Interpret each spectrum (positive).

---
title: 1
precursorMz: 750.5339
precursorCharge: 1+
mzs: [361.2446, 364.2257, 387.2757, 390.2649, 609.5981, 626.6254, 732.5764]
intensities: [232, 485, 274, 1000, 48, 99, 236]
Tentative formulas, best first: C39H76NO12+ (71% of fragment height). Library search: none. Retention 56.6 min.

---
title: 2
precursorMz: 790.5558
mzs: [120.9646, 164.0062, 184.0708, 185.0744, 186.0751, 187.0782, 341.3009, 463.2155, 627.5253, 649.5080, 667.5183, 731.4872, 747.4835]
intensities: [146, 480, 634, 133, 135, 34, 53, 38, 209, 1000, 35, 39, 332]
Ion formula C42H81NO10P+; adduct and structure open. This scan alone may not settle the call. Retention 57.2 min.

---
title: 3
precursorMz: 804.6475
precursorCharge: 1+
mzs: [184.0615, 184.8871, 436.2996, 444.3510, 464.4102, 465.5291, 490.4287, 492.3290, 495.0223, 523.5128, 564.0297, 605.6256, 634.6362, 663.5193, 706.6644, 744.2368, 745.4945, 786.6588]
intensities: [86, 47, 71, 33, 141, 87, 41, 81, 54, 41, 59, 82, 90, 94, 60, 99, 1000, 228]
Ion formula C45H91NO8P+; adduct and structure open. This scan alone may not settle the call. Much of the strong signal is not assigned to this ion. Retention 57.8 min.

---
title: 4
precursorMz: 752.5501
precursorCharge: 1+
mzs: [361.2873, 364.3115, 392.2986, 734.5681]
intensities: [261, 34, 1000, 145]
Tentative formulas, best first: C39H78NO12+ (80% of fragment height). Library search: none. Retention 59.0 min.

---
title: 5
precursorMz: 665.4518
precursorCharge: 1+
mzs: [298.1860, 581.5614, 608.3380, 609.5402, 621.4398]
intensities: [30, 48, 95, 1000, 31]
Best ion formula, uncertain: C42H64O4P+. The selected precursor is its M+2 isotope peak. Retention 59.1 min.

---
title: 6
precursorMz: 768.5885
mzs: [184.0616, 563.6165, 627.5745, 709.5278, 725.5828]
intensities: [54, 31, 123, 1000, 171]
Best ion formula, uncertain: C42H84NNaO7P+. This scan alone may not settle the call. Much of the strong signal is not assigned to this ion. Retention 59.6 min.

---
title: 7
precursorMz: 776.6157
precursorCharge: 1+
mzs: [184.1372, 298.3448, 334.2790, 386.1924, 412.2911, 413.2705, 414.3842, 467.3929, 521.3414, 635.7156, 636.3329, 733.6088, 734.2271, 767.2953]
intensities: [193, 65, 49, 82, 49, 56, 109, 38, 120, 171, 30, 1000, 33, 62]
label: [null, null, null, null, null, "C26H37O4+", null, null, null, null, null, "C42H86O7P+", null, null]
Likely the lipid PC 35:0 (C43H86NO8P, [M+H]+). This scan alone may not settle the call. Confidence 0.80. Retention 59.7 min.

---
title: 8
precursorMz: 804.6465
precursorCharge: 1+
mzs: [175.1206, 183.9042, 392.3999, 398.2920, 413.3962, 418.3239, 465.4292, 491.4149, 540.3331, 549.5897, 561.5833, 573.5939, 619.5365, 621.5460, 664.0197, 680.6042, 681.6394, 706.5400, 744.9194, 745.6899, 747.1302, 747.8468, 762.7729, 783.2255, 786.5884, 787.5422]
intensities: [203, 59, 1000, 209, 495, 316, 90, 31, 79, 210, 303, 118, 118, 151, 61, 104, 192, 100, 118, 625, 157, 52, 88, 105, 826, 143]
Best ion formula, uncertain: C45H91NO8P+. This scan alone may not settle the call. Retention 59.8 min.

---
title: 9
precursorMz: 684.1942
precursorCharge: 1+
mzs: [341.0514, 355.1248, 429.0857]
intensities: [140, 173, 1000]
Reads as siloxane background ion. This scan alone may not settle the call. Confidence 0.93. Retention 61.4 min.

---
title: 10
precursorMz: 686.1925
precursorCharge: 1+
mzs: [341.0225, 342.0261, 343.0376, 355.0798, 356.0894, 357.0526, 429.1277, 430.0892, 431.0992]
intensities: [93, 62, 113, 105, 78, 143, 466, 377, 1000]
label: [null, null, null, "C19H15O7+", null, "C7H17O16+", "C18H23NO11+•", "C21H18O10+•", "C21H19O10+"]
Best ion formula, uncertain: C29H36NO18+. This scan alone may not settle the call. Confidence 0.80. Retention 61.4 min.

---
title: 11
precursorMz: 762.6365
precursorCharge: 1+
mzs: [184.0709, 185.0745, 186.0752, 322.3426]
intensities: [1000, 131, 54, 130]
Ion formula C43H89NO7P+; adduct and structure open. This scan alone may not settle the call. Retention 61.6 min.

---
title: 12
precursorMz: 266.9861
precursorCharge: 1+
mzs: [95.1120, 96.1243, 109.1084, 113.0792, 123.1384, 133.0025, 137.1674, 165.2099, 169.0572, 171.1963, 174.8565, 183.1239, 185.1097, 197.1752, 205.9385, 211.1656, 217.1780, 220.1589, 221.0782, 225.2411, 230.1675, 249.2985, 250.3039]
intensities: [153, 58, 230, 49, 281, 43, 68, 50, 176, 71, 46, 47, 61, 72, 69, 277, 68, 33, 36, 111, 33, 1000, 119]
Reads as inorganic or metal-containing ion. This scan alone may not settle the call. Confidence 0.78. Retention 63.4 min.

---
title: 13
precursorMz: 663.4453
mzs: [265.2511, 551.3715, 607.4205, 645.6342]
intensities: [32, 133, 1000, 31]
Tentative formulas, best first: C38H63O9+ (65% of fragment height). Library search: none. Retention 64.3 min.

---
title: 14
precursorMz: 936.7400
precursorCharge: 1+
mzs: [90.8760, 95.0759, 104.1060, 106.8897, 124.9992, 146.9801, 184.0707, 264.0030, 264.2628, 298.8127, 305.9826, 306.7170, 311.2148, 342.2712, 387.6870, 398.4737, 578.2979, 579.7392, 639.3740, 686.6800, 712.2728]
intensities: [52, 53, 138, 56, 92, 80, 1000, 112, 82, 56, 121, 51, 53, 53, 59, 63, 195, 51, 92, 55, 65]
Best ion formula, uncertain: C55H103NO8P+. Retention 64.9 min.

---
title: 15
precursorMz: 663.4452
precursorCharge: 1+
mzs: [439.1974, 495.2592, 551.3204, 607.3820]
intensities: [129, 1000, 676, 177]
Losses from the precursor: C4H8 to 607.3820. Tentative formulas, best first: C38H63O9+ (92% of fragment height). If right, neutral C38H62O9, [M+H]+. If C38H63O9+: main product ions: 607.3820 C34H55O9+, 551.3204 C30H47O9+, 495.2592 C26H39O9+, 439.1974 C22H31O9+. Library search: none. Retention 65.9 min.

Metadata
Species: Homo sapiens
Mass spectrometer: LTQ Orbitrap Velos
This injection: time: 7 h; strain: Calu-3; treatment: pandemic H1N1 influenza virus (Cal04); material: cultured lung cells, lipid extract; extract: MPLEx chloroform/methanol, organic phase (lipids); method: lipidomics LC-MS/MS, positive mode, C18 column, LTQ Orbitrap Velos
Project: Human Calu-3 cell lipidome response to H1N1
Keywords: omics, lipidomics, H7N9
